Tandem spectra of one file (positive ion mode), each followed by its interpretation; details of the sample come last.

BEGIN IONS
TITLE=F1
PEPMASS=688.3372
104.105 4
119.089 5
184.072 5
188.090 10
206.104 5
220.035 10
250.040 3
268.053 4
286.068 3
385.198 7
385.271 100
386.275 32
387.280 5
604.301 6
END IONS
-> Ion formula probably C33H55NO12P+. Retention time: 6.6 min.
Peak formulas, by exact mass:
  m/z 604.301 C32H47NO8P+ (loss of CH8O4)
  m/z 220.035 C7H11NO5P+
  m/z 206.104 C8H16NO5+
  m/z 188.090 C8H14NO4+
  m/z 184.072 C5H15NO4P+
Candidates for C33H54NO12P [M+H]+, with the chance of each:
  CCC=CCC=CCC=CCC=CCC=CCC=CCCC(=O)OC(CO)COP(=O)(O)OCCNCC1(O)OCC(O)C(O)C1O: 0.33
  CCC=CCC=CCC=CCC=CCC=CCC=CCCC(=O)OCC(O)COP(=O)(O)OCCNCC1(O)OCC(O)C(O)C1O: 0.14
  none of these: 0.53

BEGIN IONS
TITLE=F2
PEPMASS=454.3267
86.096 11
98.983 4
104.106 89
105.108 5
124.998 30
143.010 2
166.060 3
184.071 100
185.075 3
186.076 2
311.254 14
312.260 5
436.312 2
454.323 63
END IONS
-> Likely the lipid LPC O-14:0 (C22H48NO6P, [M+H]+). Retention time: 6.6 min.
Peak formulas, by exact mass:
  m/z 311.254 C19H35O3+
  m/z 184.071 C5H15NO4P+
  m/z 124.998 C2H6O4P+
  m/z 104.106 C5H14NO+
  m/z 86.096 C5H12N+

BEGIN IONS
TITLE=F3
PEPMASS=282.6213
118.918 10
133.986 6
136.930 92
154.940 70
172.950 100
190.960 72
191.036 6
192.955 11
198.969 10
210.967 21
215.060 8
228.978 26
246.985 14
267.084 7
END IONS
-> Reads as inorganic or metal-containing ion. Retention time: 6.7 min.

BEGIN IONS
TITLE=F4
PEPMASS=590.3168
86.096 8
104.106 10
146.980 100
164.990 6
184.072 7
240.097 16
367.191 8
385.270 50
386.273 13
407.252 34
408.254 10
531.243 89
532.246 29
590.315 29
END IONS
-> A weak lead: LPC 22:6, C30H50NO7P, [M+Na]+. Retention time: 6.8 min.
Peak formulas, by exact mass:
  m/z 531.243 C27H41NaO7P+ (loss of C3H9N)
  m/z 146.980 C2H5NaO4P+
  m/z 104.106 C5H14NO+
  m/z 86.096 C5H12N+

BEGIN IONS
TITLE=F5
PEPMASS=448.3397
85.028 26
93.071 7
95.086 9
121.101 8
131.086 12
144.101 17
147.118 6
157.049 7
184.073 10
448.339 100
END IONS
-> Candidate ion formulas, none certain: C27H46NO4+ 0.73. The first would be C27H45NO4 as [M+H]+. Assuming C27H46NO4+: assigned ions: 157.049 C7H9O4+, 147.118 C11H15+, 144.101 C7H14NO2+, 131.086 C10H11+, 121.101 C9H13+, 95.086 C7H11+, 93.071 C7H9+, 85.028 C4H5O2+. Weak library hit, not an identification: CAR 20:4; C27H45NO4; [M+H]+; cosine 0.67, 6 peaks. Retention time: 7.2 min.

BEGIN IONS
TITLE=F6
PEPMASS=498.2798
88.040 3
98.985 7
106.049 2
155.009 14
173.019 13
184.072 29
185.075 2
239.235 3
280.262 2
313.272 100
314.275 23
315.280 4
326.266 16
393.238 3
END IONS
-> Likely the lipid LPS 16:0 (C22H44NO9P, [M+H]+). Retention time: 6.9 min.
Peak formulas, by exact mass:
  m/z 326.266 C19H36NO3+
  m/z 313.272 C19H37O3+
  m/z 184.072 C5H15NO4P+
  m/z 173.019 C3H10O6P+
  m/z 155.009 C3H8O5P+
  m/z 98.985 H4O4P+

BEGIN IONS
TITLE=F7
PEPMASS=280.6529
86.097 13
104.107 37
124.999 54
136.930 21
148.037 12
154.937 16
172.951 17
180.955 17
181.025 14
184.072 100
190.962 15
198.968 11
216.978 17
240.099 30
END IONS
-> Reads as inorganic or metal-containing ion. This scan alone may not settle the call. Retention time: 7.1 min.

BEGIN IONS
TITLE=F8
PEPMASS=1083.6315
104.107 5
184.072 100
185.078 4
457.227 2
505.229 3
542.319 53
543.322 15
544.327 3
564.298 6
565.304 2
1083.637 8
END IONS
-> Ion formula probably C56H97N2O14P2+. Retention time: 6.5 min.
Peak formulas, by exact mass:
  m/z 1083.637 C56H97N2O14P2+ precursor
  m/z 184.072 C5H15NO4P+
  m/z 104.107 C5H14NO+

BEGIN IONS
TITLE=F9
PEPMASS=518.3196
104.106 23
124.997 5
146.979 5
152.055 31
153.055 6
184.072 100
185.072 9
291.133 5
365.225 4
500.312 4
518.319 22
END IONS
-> Likely formula C26H48NO7P ([M+H]+, ion C26H49NO7P+). Class: Glycerophospholipids. Retention time: 6.5 min.
Peak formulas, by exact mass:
  m/z 518.319 C26H49NO7P+ precursor
  m/z 291.133 C13H24O5P+
  m/z 184.072 C5H15NO4P+
  m/z 104.106 C5H14NO+

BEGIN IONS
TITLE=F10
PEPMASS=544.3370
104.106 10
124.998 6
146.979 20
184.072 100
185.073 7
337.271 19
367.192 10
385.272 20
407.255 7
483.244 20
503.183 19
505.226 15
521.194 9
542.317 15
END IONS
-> Likely the lipid LPC 20:4 or its isomer PC O-20:4 (C28H50NO7P, [M+H]+). Retention time: 6.7 min.
Peak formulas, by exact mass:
  m/z 337.271 C21H37O3+
  m/z 184.072 C5H15NO4P+
  m/z 124.998 C2H6O4P+
  m/z 104.106 C5H14NO+

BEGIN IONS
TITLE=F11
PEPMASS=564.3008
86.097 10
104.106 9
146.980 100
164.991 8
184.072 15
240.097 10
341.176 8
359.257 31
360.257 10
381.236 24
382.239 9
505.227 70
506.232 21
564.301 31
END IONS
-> Likely the lipid LPC 20:5 (C28H48NO7P, [M+Na]+). Retention time: 6.5 min.
Peak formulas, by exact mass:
  m/z 564.301 C28H48NNaO7P+ precursor
  m/z 505.227 C25H39NaO7P+ (loss of C3H9N)
  m/z 164.991 C2H7NaO5P+
  m/z 146.980 C2H5NaO4P+
  m/z 104.106 C5H14NO+
  m/z 86.097 C5H12N+

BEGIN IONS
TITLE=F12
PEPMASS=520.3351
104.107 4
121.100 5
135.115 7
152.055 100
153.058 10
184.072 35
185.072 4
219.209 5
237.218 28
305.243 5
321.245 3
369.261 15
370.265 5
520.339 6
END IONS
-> Ion formula probably C26H51NO7P+. Retention time: 6.9 min.

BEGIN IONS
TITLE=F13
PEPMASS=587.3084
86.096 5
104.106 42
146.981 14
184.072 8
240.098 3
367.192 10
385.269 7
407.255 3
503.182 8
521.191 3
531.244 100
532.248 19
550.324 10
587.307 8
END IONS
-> Losses from the precursor: C4H8 to 531.244. Small ions: 104.106 C5H14NO+, 86.096 C5H12N+. Commonly read as 104.106 (choline), though other structures fit. Formula: undetermined. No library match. Retention time: 6.8 min.

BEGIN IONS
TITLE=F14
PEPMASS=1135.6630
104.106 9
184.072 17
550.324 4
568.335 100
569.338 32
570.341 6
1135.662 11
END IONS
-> Ion formula C60H101N2O14P2+; adduct and structure open. Some main peaks are unassigned, so the spectrum may be mixed. Retention time: 6.8 min.

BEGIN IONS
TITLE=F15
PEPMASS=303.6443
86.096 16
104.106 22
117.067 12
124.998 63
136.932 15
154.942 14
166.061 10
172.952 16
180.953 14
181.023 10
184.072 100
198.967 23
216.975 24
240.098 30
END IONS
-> Small ions: 86.096 C5H12N+. Formula: undetermined. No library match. Retention time: 6.8 min.

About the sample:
Source given for the study: food metagenome
Acquired on: maXis
Study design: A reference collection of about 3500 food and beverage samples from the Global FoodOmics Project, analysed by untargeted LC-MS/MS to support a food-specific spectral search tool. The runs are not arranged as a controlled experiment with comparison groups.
Material: food and beverage
Method: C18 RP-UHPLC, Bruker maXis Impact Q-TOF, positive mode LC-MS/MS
Extract: ethanol
Project: Global Foodomics dataset 3500
Keywords: food
